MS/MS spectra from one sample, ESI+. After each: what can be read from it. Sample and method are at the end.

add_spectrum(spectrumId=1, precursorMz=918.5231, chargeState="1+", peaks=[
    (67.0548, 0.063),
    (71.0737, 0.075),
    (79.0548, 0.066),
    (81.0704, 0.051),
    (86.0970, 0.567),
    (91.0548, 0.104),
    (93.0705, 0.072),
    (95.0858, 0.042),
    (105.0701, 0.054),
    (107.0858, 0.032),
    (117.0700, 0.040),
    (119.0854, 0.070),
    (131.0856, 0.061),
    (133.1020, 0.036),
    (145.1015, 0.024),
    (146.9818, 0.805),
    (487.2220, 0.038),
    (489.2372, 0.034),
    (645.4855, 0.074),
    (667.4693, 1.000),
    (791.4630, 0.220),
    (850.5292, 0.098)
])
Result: By mass alone: 131.0856 C10H11+, 105.0701 C8H9+, 93.0705 C7H9+, 91.0548 C7H7+, 86.0970 C5H12N+, 81.0704 C6H9+, 79.0548 C6H7+, 67.0548 C5H7+. Commonly read as 86.0970 (leucine or isoleucine immonium), though other structures fit. No confident formula. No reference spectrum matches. RT 10.6 min.

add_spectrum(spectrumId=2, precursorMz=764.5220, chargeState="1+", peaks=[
    (67.0549, 0.094, "C5H7+"),
    (69.0707, 0.067, "C5H9+"),
    (71.0864, 0.035),
    (79.0547, 0.038),
    (81.0705, 0.072, "C6H9+"),
    (86.0971, 0.194, "C5H12N+"),
    (91.0548, 0.071, "C7H7+"),
    (93.0703, 0.054, "C7H9+"),
    (95.0861, 0.075, "C7H11+"),
    (98.0972, 0.033),
    (109.1018, 0.049, "C8H13+"),
    (119.0862, 0.035),
    (121.1020, 0.031),
    (125.0000, 0.095, "C2H6O4P+"),
    (133.1020, 0.031),
    (168.0788, 0.069, "C5H15NO3P+"),
    (184.0734, 1.000, "C5H15NO4P+"),
    (196.0740, 0.076, "C6H15NO4P+"),
    (236.1494, 0.120, "C10H22NO5+"),
    (337.2733, 0.050),
    (500.3936, 0.069),
    (623.4991, 0.077)
])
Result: Best ion formula, uncertain: C43H75NO8P+. RT 10.8 min.

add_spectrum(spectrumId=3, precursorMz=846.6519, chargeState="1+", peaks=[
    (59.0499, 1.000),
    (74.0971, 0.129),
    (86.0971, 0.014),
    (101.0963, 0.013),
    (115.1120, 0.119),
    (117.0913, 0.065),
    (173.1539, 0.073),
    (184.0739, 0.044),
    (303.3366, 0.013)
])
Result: By mass alone: 173.1539 C10H21O2+, 117.0913 C6H13O2+, 115.1120 C7H15O+, 74.0971 C4H12N+. No confident formula. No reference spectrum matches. RT 11.0 min.

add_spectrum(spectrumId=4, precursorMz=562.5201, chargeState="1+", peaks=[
    (57.0706, 0.202, "C4H9+"),
    (60.0452, 0.131, "C2H6NO+"),
    (67.0549, 0.339, "C5H7+"),
    (69.0703, 0.085, "C5H9+"),
    (74.0971, 1.000, "C4H12N+"),
    (79.0548, 0.095, "C6H7+"),
    (81.0705, 0.285, "C6H9+"),
    (82.0658, 0.186, "C5H8N+"),
    (95.0863, 0.242, "C7H11+"),
    (96.0810, 0.081, "C6H10N+"),
    (105.0705, 0.073, "C8H9+"),
    (109.1015, 0.131, "C8H13+"),
    (117.0703, 0.105, "C9H9+"),
    (123.1173, 0.077, "C9H15+"),
    (131.0856, 0.127, "C10H11+"),
    (145.1009, 0.077, "C11H13+"),
    (159.1173, 0.106, "C12H15+"),
    (243.2127, 0.086),
    (260.2374, 0.992, "C18H30N+"),
    (278.2476, 0.187),
    (284.2955, 0.199, "C18H38NO+"),
    (516.2460, 0.074)
])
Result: A weak lead: Cer 36:3;O2, C36H67NO3, [M+H]+. RT 11.0 min.

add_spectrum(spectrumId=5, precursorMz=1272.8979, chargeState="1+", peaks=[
    (89.0602, 1.000, "C4H9O2+"),
    (97.1017, 0.043, "C7H13+"),
    (117.0912, 0.089, "C6H13O2+"),
    (133.0861, 0.465, "C6H13O3+"),
    (177.1125, 0.107, "C8H17O4+"),
    (269.0095, 0.046),
    (303.3362, 0.157),
    (471.7323, 0.059)
])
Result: Likely formula C62H126O24 ([M+NH4]+, ion C62H130NO24+). RT 11.1 min.
Structure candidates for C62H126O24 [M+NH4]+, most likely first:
CCCCCCCCCCCCCCCCOCCOCCOCCOCCOCCOCCOCCOCCOCCOCCOCCOCCOCCOCCOCCOCCOCCOCCOCCOCCOCCOCCOCCO (0.34)
something else (0.66)

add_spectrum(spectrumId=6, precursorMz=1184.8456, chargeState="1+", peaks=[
    (83.0863, 0.036),
    (85.1018, 0.176, "C6H13+"),
    (87.0446, 0.277, "C4H7O2+"),
    (89.0602, 1.000, "C4H9O2+"),
    (97.1018, 0.057, "C7H13+"),
    (107.0705, 0.025),
    (111.1173, 0.020),
    (117.0912, 0.107, "C6H13O2+"),
    (130.0861, 0.032),
    (131.0709, 0.033),
    (133.0860, 0.404, "C6H13O3+"),
    (175.0951, 0.021),
    (177.1126, 0.116, "C8H17O4+"),
    (207.0626, 0.022),
    (216.7785, 0.149),
    (303.3245, 0.036),
    (352.1971, 0.020)
])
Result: Likely formula C58H118O22 ([M+NH4]+, ion C58H122NO22+). RT 11.2 min.
Structure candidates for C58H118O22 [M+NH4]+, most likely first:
CCCCCCCCCCCCCCCCOCCOCCOCCOCCOCCOCCOCCOCCOCCOCCOCCOCCOCCOCCOCCOCCOCCOCCOCCOCCOCCO (0.21)
something else (0.79)

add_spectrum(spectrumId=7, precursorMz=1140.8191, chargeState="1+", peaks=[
    (85.1017, 0.189, "C6H13+"),
    (86.0970, 0.039),
    (87.0445, 0.215, "C4H7O2+"),
    (89.0602, 1.000, "C4H9O2+"),
    (97.1018, 0.048, "C7H13+"),
    (111.1170, 0.027),
    (117.0911, 0.082, "C6H13O2+"),
    (131.0710, 0.035),
    (133.0861, 0.358, "C6H13O3+"),
    (161.1157, 0.023),
    (177.1123, 0.110, "C8H17O4+"),
    (346.2210, 0.028),
    (437.2841, 0.052, "C32H37O+"),
    (496.3573, 0.101, "C35H46NO+"),
    (608.7662, 0.024)
])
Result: Tentatively Polyethylene glycol cetyl ether, CCCCCCCCCCCCCCCCOCCOCCOCCOCCOCCOCCOCCOCCOCCOCCOCCOCCOCCOCCOCCOCCOCCOCCOCCOCCO or a related isomer (C56H114O21, [M+NH4]+). RT 11.2 min.
Structure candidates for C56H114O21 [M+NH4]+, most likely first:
Polyethylene glycol cetyl ether, CCCCCCCCCCCCCCCCOCCOCCOCCOCCOCCOCCOCCOCCOCCOCCOCCOCCOCCOCCOCCOCCOCCOCCOCCOCCO (0.37)
something else (0.63)

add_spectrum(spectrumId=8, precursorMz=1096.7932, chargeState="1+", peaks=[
    (83.0864, 0.036),
    (85.1018, 0.171, "C6H13+"),
    (87.0446, 0.232, "C4H7O2+"),
    (89.0602, 1.000, "C4H9O2+"),
    (91.0760, 0.019),
    (97.1016, 0.040),
    (107.0707, 0.019),
    (111.1176, 0.024),
    (113.0599, 0.020),
    (117.0917, 0.087, "C6H13O2+"),
    (130.0863, 0.027),
    (131.0705, 0.034),
    (133.0861, 0.356, "C6H13O3+"),
    (165.0458, 0.015),
    (177.1121, 0.090, "C8H17O4+"),
    (216.8948, 0.061),
    (216.9216, 0.054),
    (303.3061, 0.017),
    (303.3402, 0.033),
    (547.3884, 0.016)
])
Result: Tentatively CCCCCCCCCCCCCCCCOCCOCCOCCOCCOCCOCCOCCOCCOCCOCCOCCOCCOCCOCCOCCOCCOCCOCCOCCO or a related isomer (C54H110O20, [M+NH4]+). RT 11.2 min.
Structure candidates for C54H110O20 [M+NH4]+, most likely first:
CCCCCCCCCCCCCCCCOCCOCCOCCOCCOCCOCCOCCOCCOCCOCCOCCOCCOCCOCCOCCOCCOCCOCCOCCO (0.36)
something else (0.64)

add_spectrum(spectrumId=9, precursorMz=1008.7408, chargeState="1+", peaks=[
    (71.0862, 0.246, "C5H11+"),
    (73.0290, 0.024),
    (73.0654, 0.091, "C4H9O+"),
    (74.0971, 0.026),
    (83.0860, 0.049, "C6H11+"),
    (85.1017, 0.176, "C6H13+"),
    (87.0446, 0.189, "C4H7O2+"),
    (89.0602, 1.000, "C4H9O2+"),
    (91.0761, 0.014),
    (97.1016, 0.050, "C7H13+"),
    (99.1172, 0.024),
    (107.0704, 0.016),
    (111.1172, 0.025),
    (113.1327, 0.012),
    (117.0912, 0.081, "C6H13O2+"),
    (130.0864, 0.023),
    (131.0706, 0.026),
    (133.0861, 0.387, "C6H13O3+"),
    (175.0969, 0.013),
    (177.1119, 0.091, "C8H17O4+"),
    (221.1387, 0.013),
    (303.3284, 0.024)
])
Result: Tentatively CCCCCCCCCCCCCCCCOCCOCCOCCOCCOCCOCCOCCOCCOCCOCCOCCOCCOCCOCCOCCOCCOCCO or a related isomer (C50H102O18, [M+NH4]+). RT 11.2 min.
Structure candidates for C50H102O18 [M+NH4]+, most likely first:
CCCCCCCCCCCCCCCCOCCOCCOCCOCCOCCOCCOCCOCCOCCOCCOCCOCCOCCOCCOCCOCCOCCO (0.54)
something else (0.46)

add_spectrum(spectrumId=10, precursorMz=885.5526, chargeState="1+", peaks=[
    (65.9177, 0.032),
    (74.0968, 0.022),
    (433.2372, 0.026),
    (447.2160, 0.022),
    (459.2177, 0.132, "C29H31O5+"),
    (460.2257, 0.104),
    (461.2330, 0.090, "C29H33O5+"),
    (473.2326, 0.020),
    (474.2339, 0.015),
    (476.2588, 0.016),
    (492.2522, 0.016),
    (505.2233, 0.040, "C31H29N4O3+"),
    (519.2381, 0.030),
    (532.2422, 0.015),
    (533.2549, 1.000, "C33H33N4O3+"),
    (560.2440, 0.017),
    (561.2469, 0.026),
    (565.2744, 0.018),
    (592.2679, 0.314, "C35H36N4O5+•"),
    (593.2759, 0.822, "C35H37N4O5+"),
    (867.5405, 0.117),
    (885.5510, 0.116, "C55H73N4O6+ (precursor)")
])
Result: Likely formula C55H72N4O6 ([M+H]+, ion C55H73N4O6+). RT 11.2 min.

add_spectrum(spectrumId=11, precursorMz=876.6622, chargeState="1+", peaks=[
    (69.0704, 0.040),
    (71.0862, 0.287, "C5H11+"),
    (73.0654, 0.120, "C4H9O+"),
    (74.0971, 0.058),
    (83.0861, 0.057, "C6H11+"),
    (85.1017, 0.213, "C6H13+"),
    (87.0446, 0.136, "C4H7O2+"),
    (89.0602, 1.000, "C4H9O2+"),
    (97.1015, 0.044, "C7H13+"),
    (99.1173, 0.020),
    (107.0707, 0.028),
    (111.1172, 0.019),
    (117.0915, 0.067, "C6H13O2+"),
    (130.0861, 0.032),
    (131.0704, 0.022),
    (133.0860, 0.349, "C6H13O3+"),
    (175.0967, 0.015),
    (177.1124, 0.106, "C8H17O4+"),
    (184.0743, 0.013),
    (248.8950, 0.012),
    (260.7147, 0.011),
    (303.3409, 0.035)
])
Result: Tentatively CCCCCCCCCCCCCCCCOCCOCCOCCOCCOCCOCCOCCOCCOCCOCCOCCOCCOCCOCCO or a related isomer (C44H90O15, [M+NH4]+). RT 11.3 min.
Structure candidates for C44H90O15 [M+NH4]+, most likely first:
CCCCCCCCCCCCCCCCOCCOCCOCCOCCOCCOCCOCCOCCOCCOCCOCCOCCOCCOCCO (0.61)
something else (0.39)

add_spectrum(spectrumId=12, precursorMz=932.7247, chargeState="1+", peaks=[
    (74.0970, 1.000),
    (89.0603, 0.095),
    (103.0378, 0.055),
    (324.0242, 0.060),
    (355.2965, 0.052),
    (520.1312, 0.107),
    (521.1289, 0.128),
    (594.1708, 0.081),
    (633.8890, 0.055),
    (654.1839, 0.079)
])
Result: By mass alone: 89.0603 C4H9O2+, 74.0970 C4H12N+. No confident formula. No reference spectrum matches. RT 11.3 min.

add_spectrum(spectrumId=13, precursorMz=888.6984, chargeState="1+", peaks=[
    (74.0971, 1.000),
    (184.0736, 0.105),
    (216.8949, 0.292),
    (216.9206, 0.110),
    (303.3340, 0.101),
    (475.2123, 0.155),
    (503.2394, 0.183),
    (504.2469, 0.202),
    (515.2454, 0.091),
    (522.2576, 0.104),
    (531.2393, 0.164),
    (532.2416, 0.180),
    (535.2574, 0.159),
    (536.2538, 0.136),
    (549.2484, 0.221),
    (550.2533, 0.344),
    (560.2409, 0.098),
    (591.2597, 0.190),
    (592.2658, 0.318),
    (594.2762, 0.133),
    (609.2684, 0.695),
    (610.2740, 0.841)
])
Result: By mass alone: 74.0971 C4H12N+. No confident formula. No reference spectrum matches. RT 11.3 min.

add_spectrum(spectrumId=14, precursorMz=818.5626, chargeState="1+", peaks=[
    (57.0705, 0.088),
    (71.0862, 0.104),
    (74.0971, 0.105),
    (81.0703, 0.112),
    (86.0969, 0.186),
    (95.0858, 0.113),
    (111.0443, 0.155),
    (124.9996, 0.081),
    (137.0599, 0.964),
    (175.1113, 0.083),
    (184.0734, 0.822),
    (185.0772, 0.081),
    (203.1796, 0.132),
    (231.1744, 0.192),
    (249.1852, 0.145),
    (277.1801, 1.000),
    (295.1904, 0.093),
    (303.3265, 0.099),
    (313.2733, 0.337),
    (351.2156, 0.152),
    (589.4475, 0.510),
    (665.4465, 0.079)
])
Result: By mass alone: 111.0443 C6H7O2+, 95.0858 C7H11+, 86.0969 C5H12N+, 81.0703 C6H9+, 74.0971 C4H12N+, 71.0862 C5H11+, 57.0705 C4H9+. No confident formula. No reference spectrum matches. RT 11.3 min.

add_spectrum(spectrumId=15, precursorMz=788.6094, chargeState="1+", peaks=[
    (55.0550, 0.114, "C4H7+"),
    (57.0342, 0.096, "C3H5O+"),
    (57.0706, 0.538, "C4H9+"),
    (67.0549, 0.169, "C5H7+"),
    (69.0706, 0.278, "C5H9+"),
    (71.0862, 0.516, "C5H11+"),
    (73.0654, 0.098, "C4H9O+"),
    (81.0705, 0.258, "C6H9+"),
    (83.0861, 0.340, "C6H11+"),
    (85.1017, 0.354, "C6H13+"),
    (87.0447, 0.091, "C4H7O2+"),
    (89.0602, 0.774, "C4H9O2+"),
    (95.0861, 0.342, "C7H11+"),
    (97.1016, 0.209, "C7H13+"),
    (109.1016, 0.206, "C8H13+"),
    (121.1014, 0.124, "C9H13+"),
    (133.0861, 0.297, "C6H13O3+"),
    (135.1171, 0.104, "C10H15+"),
    (265.2529, 0.087, "C18H33O+"),
    (313.2734, 1.000),
    (339.2894, 0.942, "C21H39O3+"),
    (577.5190, 0.499, "C37H69O4+")
])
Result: Likely formula C40H82O13 ([M+NH4]+, ion C40H86NO13+). RT 11.3 min.
Structure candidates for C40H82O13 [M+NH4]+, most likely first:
CCCCCCCCCCCCCCCCOCCOCCOCCOCCOCCOCCOCCOCCOCCOCCOCCOCCO (0.22)
CCCCCCCCCCCCC(CC)COCCOCCOCCOCCOCCOCCOCCOCCOCCOCCOCCOCCO (0.06)
CCCCCCCCC(CCCCCC)COCCOCCOCCOCCOCCOCCOCCOCCOCCOCCOCCOCCO (0.03)
something else (0.69)

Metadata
Sample origin: Palmaria palmata
MS platform: Q Exactive HF
Preparation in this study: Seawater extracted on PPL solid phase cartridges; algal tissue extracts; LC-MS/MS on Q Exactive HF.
Run details: material: algal tissue extract; setting: kelp forest site 2
Study: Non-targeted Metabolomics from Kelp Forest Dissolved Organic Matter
